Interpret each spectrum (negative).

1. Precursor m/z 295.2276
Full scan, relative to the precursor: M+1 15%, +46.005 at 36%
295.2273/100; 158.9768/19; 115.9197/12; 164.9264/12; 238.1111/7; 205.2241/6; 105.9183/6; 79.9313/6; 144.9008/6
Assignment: Ion formula probably C18H31O3-. This ion alone may not settle the call. tR 23.1 min. Collision energy 25.

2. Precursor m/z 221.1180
152.0474/100 "C8H8O3-•"; 221.1179/100 "C13H17O3- precursor"; 177.0346/55; 177.0915/40 "C11H13O2- (C2H4O lost)"; 184.2387/27; 110.0361/26
Assignment: Ion formula probably C13H17O3-. A better scan would help confirm this. Confidence 0.87. The spectrum may be mixed. tR 23.1 min. Collision energy 25.

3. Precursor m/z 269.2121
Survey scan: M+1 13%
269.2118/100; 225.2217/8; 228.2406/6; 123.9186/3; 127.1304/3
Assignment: Ion formula C16H29O3-; adduct and structure open. tR 23.2 min. Collision energy 25.

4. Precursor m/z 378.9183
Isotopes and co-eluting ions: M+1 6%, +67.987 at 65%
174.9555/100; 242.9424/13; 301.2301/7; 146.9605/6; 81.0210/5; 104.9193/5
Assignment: Likely inorganic or metal-containing ion. Confidence 0.80. tR 23.2 min. Collision energy 25.

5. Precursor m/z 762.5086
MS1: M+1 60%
255.2317/100 "C16H31O2-"; 327.2321/95 "C22H31O2-"; 762.5192/70; 151.0719/54
Assignment: Likely the lipid PE 38:6 (C43H74NO8P, [M-H]-). Confidence 0.81. tR 23.1 min. Collision energy 25.

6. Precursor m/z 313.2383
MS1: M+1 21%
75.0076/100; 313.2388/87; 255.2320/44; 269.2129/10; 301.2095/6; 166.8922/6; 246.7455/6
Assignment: Likely formula C18H34O4 ([M-H]-, ion C18H33O4-). tR 23.2 min. Collision energy 25.

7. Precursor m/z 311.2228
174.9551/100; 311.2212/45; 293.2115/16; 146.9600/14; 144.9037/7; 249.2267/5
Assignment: Ion formula probably C18H31O4-. Some main peaks are unassigned, so the spectrum may be mixed. The spectrum may be mixed. tR 23.2 min. Collision energy 25.

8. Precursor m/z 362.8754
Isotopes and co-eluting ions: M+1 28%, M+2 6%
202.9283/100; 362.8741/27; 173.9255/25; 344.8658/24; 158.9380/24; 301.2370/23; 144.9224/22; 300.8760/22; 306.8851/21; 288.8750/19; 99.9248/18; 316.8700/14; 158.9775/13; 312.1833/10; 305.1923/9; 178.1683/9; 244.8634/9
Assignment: Likely inorganic or metal-containing ion. Confidence 0.80. tR 23.1 min. Collision energy 25.

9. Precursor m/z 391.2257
255.2331/100 "C16H31O2-"; 202.9284/33; 152.9955/21 "C3H6O5P-"; 174.9548/18; 391.2307/12
Assignment: Ion formula probably C19H36O6P-. Possibly formed in the source. Confidence 0.60. The spectrum may be mixed. tR 23.1 min. Collision energy 25.

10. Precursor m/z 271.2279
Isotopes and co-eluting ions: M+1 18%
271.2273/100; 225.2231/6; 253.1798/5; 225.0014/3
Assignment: Ion formula probably C16H31O3-. tR 23.1 min. Collision energy 25.

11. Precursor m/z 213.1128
213.1130/100 "C11H17O4- precursor"; 169.1229/41 "C10H17O2- (CO2 lost)"; 118.9232/36; 169.0867/34 "C9H13O3- (C2H4O lost)"; 197.9904/27; 151.1121/24 "C10H15O- (CH2O3 lost)"; 154.9178/15; 121.8369/15
Assignment: Ion formula probably C11H17O4-. Confidence 0.80. The spectrum may be mixed. tR 23.2 min. Collision energy 25.

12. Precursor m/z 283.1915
283.1928/100 "C16H27O4- precursor"; 265.1799/21 "C16H25O3- (H2O lost)"; 183.7826/13; 239.2011/13 "C15H27O2- (CO2 lost)"
Assignment: Likely formula C16H28O4 ([M-H]-, ion C16H27O4-). Confidence 0.81. The spectrum may be mixed. tR 23.2 min. Collision energy 25.

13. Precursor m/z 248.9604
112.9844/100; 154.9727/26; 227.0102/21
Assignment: Likely inorganic or metal-containing ion. A better scan would help confirm this. Confidence 0.78. The spectrum may be mixed. tR 23.2 min. Collision energy 25.

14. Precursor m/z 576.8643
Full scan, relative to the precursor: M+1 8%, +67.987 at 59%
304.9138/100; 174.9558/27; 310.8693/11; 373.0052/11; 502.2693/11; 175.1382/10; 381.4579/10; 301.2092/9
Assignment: Likely inorganic or metal-containing ion. A better scan would help confirm this. Confidence 0.78. tR 23.2 min. Collision energy 25.

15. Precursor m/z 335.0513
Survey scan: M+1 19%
335.0509/100 "C15H9F6O2- precursor"; 265.0482/99 "C14H8F3O2- (CHF3 lost)"; 230.0576/44; 252.1577/28
Assignment: Likely Bisphenol AF, Oc1ccc(C(c2ccc(O)cc2)(C(F)(F)F)C(F)(F)F)cc1 (C15H10F6O2, [M-H]-). Confidence 0.71. tR 23.2 min. Collision energy 25.
Structure candidates for C15H10F6O2 [M-H]-, most likely first: Bisphenol AF, Oc1ccc(C(c2ccc(O)cc2)(C(F)(F)F)C(F)(F)F)cc1 0.71; Oc1ccccc1C(c1ccccc1O)(C(F)(F)F)C(F)(F)F 0.06; none of these 0.23

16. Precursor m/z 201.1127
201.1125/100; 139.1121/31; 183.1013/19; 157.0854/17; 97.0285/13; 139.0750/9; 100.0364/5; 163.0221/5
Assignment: Ion formula probably C10H17O4-. A better scan would help confirm this. The spectrum may be mixed. tR 23.2 min. Collision energy 25.

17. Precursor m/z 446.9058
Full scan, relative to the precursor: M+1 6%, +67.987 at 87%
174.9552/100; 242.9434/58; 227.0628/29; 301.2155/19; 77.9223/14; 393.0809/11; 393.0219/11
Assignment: Likely inorganic or metal-containing ion. Confidence 0.80. tR 23.2 min. Collision energy 25.

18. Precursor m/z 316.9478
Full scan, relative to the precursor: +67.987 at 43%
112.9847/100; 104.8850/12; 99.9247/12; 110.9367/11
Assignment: Likely inorganic or metal-containing ion. Confidence 0.65. tR 23.1 min. Collision energy 25.

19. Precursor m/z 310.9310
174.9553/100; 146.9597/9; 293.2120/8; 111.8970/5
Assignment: Likely inorganic or metal-containing ion. Confidence 0.80. The spectrum may be mixed. tR 23.2 min. Collision energy 25.

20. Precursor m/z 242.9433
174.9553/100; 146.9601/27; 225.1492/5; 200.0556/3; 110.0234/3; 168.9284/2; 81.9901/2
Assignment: Likely inorganic or metal-containing ion. A better scan would help confirm this. Confidence 0.78. The spectrum may be mixed. tR 23.1 min. Collision energy 25.

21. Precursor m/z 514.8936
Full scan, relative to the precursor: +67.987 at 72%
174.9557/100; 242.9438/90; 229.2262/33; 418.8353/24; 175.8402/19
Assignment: Likely inorganic or metal-containing ion. A better scan would help confirm this. Confidence 0.78. tR 23.2 min. Collision energy 25.

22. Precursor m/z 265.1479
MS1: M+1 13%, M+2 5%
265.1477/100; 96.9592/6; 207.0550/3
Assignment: Likely inorganic or metal-containing ion. A better scan would help confirm this. Confidence 0.78. tR 23.2 min. Collision energy 25.

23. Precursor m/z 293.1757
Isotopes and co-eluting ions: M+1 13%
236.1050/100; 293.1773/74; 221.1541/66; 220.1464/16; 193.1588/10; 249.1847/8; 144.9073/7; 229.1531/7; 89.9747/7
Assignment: Tentative formulas, best first: C17H25O4-, score 0.87. Assuming C17H25O4-: main product ions: 221.1541 C14H21O2-, 193.1588 C13H21O-. tR 23.2 min. Collision energy 25.

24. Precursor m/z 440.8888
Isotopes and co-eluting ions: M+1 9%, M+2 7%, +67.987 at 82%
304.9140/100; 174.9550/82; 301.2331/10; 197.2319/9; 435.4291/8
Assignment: Likely inorganic or metal-containing ion. A better scan would help confirm this. Confidence 0.78. tR 23.2 min. Collision energy 25.

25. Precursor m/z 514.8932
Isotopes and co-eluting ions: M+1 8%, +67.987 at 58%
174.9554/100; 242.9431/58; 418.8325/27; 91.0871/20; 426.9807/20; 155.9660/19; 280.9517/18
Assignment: Likely inorganic or metal-containing ion. A better scan would help confirm this. Confidence 0.78. tR 23.1 min. Collision energy 25.

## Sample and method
Organism or sample type: Mus musculus
MS platform: Thermo Q Exactive Plus Orbitrap
Genotype: wild type
Treatment: 24 h fasting, no NAC
Material: liver
Method: negative mode, reversed phase C18
Sample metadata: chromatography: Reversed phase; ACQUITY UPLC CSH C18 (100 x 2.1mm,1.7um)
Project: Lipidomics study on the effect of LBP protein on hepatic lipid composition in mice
